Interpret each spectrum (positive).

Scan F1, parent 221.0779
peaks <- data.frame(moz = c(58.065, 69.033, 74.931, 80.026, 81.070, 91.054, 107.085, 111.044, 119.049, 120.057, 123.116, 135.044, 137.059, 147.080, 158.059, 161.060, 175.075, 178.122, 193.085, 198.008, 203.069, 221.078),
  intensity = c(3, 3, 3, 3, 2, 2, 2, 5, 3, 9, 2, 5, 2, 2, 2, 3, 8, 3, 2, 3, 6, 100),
  annotation = c(NA, "C4H5O+", NA, "C5H4O+•", "C6H9+", "C7H7+", "C8H11+", "C6H7O2+", "C8H7O+", "C8H8O+•", NA, "C8H7O2+ (loss of C2H7NaO2)", "C8H9O2+ (loss of C2H5NaO2)", "C10H11O+ (loss of H3NaO3)", NA, "C10H9O2+ (loss of H5NaO2)", NA, NA, NA, NA, NA, "C10H14NaO4+ (precursor)"))
What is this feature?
Tentative composition C10H14NaO4+. This scan alone may not settle the call. Elutes at 53 s.

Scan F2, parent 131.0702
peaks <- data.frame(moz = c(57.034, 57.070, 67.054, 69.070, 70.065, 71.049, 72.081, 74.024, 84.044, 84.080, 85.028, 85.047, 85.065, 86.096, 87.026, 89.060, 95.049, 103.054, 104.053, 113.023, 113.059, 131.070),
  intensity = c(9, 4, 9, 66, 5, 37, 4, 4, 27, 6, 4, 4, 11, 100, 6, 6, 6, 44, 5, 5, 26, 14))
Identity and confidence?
Precursor loses H2O to 113.059, CH2O2 to 85.065, C2H4O2 to 71.049. Small ions: 113.059 C6H9O2+, 89.060 C4H9O2+, 85.065 C5H9O+, 84.044 C4H6NO+, 71.049 C4H7O+, 70.065 C4H8N+, 69.070 C5H9+, 67.054 C5H7+, 57.034 C3H5O+. Often a marker: 84.044 (glutamate or glutamine fragment); isomers are possible. Elutes at 53 s.

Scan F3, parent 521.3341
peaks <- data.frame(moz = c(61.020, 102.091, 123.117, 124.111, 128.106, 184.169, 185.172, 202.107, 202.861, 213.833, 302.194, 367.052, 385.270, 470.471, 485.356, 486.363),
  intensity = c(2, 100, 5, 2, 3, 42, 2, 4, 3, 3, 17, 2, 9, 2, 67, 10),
  annotation = c(NA, "C5H12NO+", "C9H15+", NA, NA, "C11H22NO+", NA, "C9H16NO4+", NA, NA, "C16H27N2NaO2+•", NA, "C23H38NaO3+", NA, NA, NA))
Which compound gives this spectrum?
Tentative composition C30H46N2NaO4+. This ion alone may not settle the call. Elutes at 54 s.

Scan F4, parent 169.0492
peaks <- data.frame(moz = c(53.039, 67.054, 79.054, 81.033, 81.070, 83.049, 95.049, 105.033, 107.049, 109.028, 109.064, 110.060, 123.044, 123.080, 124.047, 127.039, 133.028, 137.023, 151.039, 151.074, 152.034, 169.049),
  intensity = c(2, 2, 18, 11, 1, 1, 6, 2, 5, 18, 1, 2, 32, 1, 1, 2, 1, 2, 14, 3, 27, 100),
  annotation = c("C4H5+", "C5H7+", "C6H7+ (loss of C2H2O4)", "C5H5O+ (loss of C3H4O3)", NA, NA, "C6H7O+ (loss of C2H2O3)", "C7H5O+ (loss of CH2O2 + H2O)", "C7H7O+ (loss of CH2O3)", "C6H5O2+ (loss of C2H4O2)", NA, NA, "C7H7O2+ (loss of CH2O2)", NA, NA, "C6H7O3+ (loss of C2H2O)", NA, "C7H5O3+ (loss of CH4O)", "C8H7O3+ (loss of H2O)", NA, NA, "C8H9O4+ (precursor)"))
Identity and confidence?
Likely formula C8H8O4 ([M+H]+, ion C8H9O4+). Elutes at 54 s.
Ranked candidates for C8H8O4 [M+H]+: Norcantharidin, O=C1OC(=O)C2C3CCC(O3)C12, p=22%; 5,7,9-trioxatricyclo[6.3.0.02,6]undec-10-en-4-one, O=C1CC2C(O1)OC1OC=CC12, p=4%; other, p=74%

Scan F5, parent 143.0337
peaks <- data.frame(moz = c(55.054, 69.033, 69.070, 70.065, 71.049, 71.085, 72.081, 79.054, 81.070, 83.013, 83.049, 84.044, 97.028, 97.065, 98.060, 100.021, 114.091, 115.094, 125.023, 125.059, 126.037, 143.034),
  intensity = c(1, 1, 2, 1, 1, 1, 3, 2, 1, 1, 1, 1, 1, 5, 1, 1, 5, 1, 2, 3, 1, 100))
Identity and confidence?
Precursor loses H2O to 125.023, CH2O2 to 97.028, C2H4O2 to 83.013, C2H2O3 to 69.033. Small ions: 125.023 C6H5O3+, 97.028 C5H5O2+, 83.049 C5H7O+, 83.013 C4H3O2+, 71.049 C4H7O+, 69.033 C4H5O+, 55.054 C4H7+. Elutes at 55 s.

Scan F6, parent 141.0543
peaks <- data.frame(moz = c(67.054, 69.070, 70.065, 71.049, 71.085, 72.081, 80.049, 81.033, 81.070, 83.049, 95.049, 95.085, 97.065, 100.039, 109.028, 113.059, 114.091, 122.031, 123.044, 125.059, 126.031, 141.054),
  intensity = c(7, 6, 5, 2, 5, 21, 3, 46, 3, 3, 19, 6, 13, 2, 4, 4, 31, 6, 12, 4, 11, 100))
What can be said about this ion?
Precursor loses H2O to 123.044, CO2 to 97.065, CH2O2 to 95.049, C2H4O2 to 81.033. Small ions: 125.059 C7H9O2+, 123.044 C7H7O2+, 113.059 C6H9O2+, 109.028 C6H5O2+, 100.039 C4H6NO2+, 97.065 C6H9O+, 95.049 C6H7O+, 83.049 C5H7O+, 81.070 C6H9+, 81.033 C5H5O+, 80.049 C5H6N+, 71.049 C4H7O+, 69.070 C5H9+, 67.054 C5H7+. Elutes at 56 s.

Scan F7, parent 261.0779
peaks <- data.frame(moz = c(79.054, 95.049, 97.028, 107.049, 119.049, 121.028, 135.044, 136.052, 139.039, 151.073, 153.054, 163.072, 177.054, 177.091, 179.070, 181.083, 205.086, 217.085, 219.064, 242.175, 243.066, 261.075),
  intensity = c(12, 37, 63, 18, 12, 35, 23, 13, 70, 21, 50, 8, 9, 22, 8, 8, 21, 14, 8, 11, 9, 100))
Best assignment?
Small ions: 153.054 C8H9O3+, 139.039 C7H7O3+, 107.049 C7H7O+, 97.028 C5H5O2+, 95.049 C6H7O+, 79.054 C6H7+. Elutes at 56 s.

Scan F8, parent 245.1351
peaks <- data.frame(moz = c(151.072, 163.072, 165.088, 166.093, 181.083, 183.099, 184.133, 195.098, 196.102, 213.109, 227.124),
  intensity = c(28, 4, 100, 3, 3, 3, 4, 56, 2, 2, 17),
  annotation = c(NA, NA, "C6H9N6+ (loss of C2H8O3)", NA, NA, NA, NA, "C7H11N6O+ (loss of CH6O2)", NA, NA, "C8H15N6O2+ (loss of H2O)"))
Which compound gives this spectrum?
Likely formula C8H16N6O3 ([M+H]+, ion C8H17N6O3+). Elutes at 59 s.
Ranked candidates for C8H16N6O3 [M+H]+: COCNc1nc(NCO)nc(NCOC)n1, p=30%; COCN(COC)c1nc(N)nc(NCO)n1, p=18%; other, p=52%

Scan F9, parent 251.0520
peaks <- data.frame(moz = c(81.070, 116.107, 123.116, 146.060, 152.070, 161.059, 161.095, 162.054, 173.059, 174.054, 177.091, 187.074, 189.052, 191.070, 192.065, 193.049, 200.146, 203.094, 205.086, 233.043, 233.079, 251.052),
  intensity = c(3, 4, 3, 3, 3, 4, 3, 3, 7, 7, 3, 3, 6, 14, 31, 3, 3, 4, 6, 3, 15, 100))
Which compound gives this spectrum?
Likely formula C10H12O6 ([M+Na]+, ion C10H12NaO6+). Elutes at 60 s.

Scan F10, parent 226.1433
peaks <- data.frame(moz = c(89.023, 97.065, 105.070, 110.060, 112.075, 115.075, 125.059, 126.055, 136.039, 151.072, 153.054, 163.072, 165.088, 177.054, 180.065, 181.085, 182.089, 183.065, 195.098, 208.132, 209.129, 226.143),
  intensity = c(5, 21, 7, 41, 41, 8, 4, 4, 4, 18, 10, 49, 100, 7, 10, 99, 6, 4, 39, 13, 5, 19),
  annotation = c("C3H5O3+", "C6H9O+", "C8H9+", "C6H8NO+", "C6H10NO+", "C6H11O2+", "C7H9O2+", NA, NA, NA, "C8H9O3+ (loss of C4H11N)", NA, NA, NA, NA, "C10H13O3+ (loss of C2H7N)", NA, NA, NA, "C12H18NO2+ (loss of H2O)", NA, "C12H20NO3+ (precursor)"))
What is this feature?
Likely formula C12H19NO3 ([M+H]+, ion C12H20NO3+). Elutes at 60 s.

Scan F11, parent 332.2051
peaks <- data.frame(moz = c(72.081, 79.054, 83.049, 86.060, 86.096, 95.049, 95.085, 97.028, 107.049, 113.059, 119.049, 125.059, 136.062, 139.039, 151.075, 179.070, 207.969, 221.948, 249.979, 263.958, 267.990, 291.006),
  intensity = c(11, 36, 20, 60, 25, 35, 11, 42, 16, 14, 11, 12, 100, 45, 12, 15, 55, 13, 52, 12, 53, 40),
  annotation = c(NA, "C6H7+", "C5H7O+", NA, NA, "C6H7O+", "C7H11+", "C5H5O2+", "C7H7O+", "C6H9O2+", "C8H7O+", "C7H9O2+", NA, "C7H7O3+", "C9H11O2+", "C10H11O3+", NA, NA, NA, NA, NA, NA))
What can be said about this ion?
Tentative composition C16H30NO6+. This scan alone may not settle the call. Elutes at 60 s.

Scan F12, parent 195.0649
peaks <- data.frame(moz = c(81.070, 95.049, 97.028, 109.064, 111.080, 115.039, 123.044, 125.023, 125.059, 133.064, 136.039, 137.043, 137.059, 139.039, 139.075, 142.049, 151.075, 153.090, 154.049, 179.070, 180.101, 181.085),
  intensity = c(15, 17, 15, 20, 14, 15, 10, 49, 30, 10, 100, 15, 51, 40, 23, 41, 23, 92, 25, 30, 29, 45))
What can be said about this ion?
Likely formula C10H10O4 ([M+H]+, ion C10H11O4+). Some main peaks are unassigned, so the spectrum may be mixed. Elutes at 61 s.

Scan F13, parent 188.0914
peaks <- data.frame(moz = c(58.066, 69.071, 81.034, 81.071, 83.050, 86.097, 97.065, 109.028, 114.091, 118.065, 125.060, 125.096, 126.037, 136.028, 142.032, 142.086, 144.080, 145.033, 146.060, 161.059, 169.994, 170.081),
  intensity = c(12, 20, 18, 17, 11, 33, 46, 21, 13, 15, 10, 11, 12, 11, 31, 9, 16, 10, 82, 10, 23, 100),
  annotation = c(NA, NA, "C5H5O+", "C6H9+", "C5H7O+", "C5H12N+", "C6H9O+ (loss of C2H5NO3)", "C6H5O2+ (loss of C2H9NO2)", "C6H12NO+ (loss of C2H2O3)", NA, "C7H9O2+ (loss of CH5NO2)", NA, NA, NA, NA, "C7H12NO2+ (loss of CH2O2)", NA, NA, NA, NA, NA, "C8H12NO3+ (loss of H2O)"))
Annotation?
Composition C8H14NO4+; not identified further. This scan alone may not settle the call. Elutes at 64 s.

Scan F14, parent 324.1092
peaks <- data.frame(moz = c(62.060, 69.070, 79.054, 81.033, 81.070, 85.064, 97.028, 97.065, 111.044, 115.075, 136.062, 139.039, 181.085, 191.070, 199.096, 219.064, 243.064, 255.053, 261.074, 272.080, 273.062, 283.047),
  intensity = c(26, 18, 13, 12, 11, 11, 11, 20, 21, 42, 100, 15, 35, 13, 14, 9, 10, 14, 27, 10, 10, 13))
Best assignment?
Small ions: 139.039 C7H7O3+, 136.062 C5H6N5+, 115.075 C6H11O2+, 111.044 C6H7O2+, 97.065 C6H9O+, 97.028 C5H5O2+, 85.064 C5H9O+, 81.070 C6H9+, 81.033 C5H5O+, 79.054 C6H7+, 69.070 C5H9+, 62.060 C2H8NO+. Often a marker: 136.062 (protonated adenine); isomers are possible. Elutes at 64 s.

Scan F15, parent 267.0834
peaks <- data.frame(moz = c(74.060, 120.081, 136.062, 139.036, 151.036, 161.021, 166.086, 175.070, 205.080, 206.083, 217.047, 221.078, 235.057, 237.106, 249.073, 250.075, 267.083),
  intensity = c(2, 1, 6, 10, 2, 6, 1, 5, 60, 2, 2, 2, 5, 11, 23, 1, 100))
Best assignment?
Likely formula C11H16O6 ([M+Na]+, ion C11H16NaO6+). Elutes at 66 s.

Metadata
Mass spectrometer: Q Exactive
Study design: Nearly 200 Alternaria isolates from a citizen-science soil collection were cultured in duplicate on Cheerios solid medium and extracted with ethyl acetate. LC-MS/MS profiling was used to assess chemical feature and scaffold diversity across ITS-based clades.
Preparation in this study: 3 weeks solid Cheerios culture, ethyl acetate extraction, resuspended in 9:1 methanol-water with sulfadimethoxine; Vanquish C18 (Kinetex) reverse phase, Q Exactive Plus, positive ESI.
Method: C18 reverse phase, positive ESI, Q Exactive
Run type: pooled QC
Title: Chemical and Genetic Fungal Diversity
